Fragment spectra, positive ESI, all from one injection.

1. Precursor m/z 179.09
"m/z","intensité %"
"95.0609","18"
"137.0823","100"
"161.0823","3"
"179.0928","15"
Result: Low-mass fragments fit 137.0823 C6H9N4+, 95.0609 C5H7N2+. Retention 0.1 min.

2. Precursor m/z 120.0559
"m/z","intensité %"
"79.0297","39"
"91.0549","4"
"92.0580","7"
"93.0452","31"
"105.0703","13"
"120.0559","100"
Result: Low-mass fragments fit 93.0452 C5H5N2+, 91.0549 C7H7+, 79.0297 C4H3N2+. Retention 0.1 min.

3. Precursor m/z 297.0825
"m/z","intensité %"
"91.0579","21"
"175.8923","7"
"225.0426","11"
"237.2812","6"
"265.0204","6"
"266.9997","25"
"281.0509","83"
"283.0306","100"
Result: Likely iron adduct ion: FeC10H25O4S+. Estimated probability 0.68. Retention 0.1 min.

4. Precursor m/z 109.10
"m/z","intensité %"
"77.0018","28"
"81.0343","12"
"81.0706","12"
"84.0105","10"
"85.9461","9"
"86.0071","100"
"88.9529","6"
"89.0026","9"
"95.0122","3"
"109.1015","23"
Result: Low-mass fragments fit 81.0706 C6H9+. Retention 0.2 min.

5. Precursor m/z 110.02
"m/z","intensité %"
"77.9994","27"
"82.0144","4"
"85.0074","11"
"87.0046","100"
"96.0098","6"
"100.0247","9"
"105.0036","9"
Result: Likely magnesium adduct ion: MgC2H4N3O+. Estimated probability 0.92. Retention 0.2 min.

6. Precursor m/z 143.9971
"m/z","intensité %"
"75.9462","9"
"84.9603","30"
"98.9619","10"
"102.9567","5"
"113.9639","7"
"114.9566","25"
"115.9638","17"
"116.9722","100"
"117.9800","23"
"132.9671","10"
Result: Likely inorganic or metal-containing ion. This scan alone may not settle the call. Estimated probability 0.76. Retention 0.2 min.

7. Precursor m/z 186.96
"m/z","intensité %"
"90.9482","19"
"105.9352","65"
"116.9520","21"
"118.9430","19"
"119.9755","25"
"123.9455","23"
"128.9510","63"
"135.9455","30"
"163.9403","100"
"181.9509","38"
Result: Likely inorganic or metal-containing ion. Estimated probability 0.80. Retention 0.2 min.

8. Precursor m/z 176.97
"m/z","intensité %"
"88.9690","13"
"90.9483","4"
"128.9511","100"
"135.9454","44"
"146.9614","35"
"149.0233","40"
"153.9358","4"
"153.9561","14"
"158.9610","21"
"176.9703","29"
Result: Likely inorganic or metal-containing ion. Estimated probability 0.80. Retention 0.2 min.

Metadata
MS platform: Q Exactive
Preparation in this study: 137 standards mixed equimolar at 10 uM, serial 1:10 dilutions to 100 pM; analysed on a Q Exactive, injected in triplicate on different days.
Run type: standard
Material: mixture of 137 standard compounds
Method: Q Exactive
Dose: 1 uM
Data set: 137 Standarts QE No Background
Repository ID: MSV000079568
